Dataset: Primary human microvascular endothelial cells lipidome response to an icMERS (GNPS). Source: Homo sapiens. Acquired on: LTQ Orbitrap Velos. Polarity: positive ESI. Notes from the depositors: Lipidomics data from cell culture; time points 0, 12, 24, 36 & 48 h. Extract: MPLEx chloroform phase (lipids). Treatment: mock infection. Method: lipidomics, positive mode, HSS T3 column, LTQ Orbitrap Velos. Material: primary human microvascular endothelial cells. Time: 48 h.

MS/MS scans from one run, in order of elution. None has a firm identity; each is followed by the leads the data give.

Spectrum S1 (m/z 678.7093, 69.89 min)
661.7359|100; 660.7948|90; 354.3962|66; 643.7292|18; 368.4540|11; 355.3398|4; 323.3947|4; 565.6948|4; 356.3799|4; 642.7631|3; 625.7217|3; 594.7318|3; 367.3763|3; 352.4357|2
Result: Likely inorganic or metal-containing ion.

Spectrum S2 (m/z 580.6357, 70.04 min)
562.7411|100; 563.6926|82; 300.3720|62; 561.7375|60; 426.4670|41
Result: Tentative composition C39H82NO+.

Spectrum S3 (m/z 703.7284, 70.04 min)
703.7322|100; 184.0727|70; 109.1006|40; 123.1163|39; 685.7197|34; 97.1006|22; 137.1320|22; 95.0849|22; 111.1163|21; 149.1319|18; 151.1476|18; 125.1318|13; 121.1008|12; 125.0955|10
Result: Precursor loses H2O to 685.7197. By mass alone: 151.1476 C11H19+, 149.1319 C11H17+, 137.1320 C10H17+, 125.1318 C9H17+, 125.0955 C8H13O+, 123.1163 C9H15+, 121.1008 C9H13+, 111.1163 C8H15+, 109.1006 C8H13+, 97.1006 C7H13+, 95.0849 C7H11+.
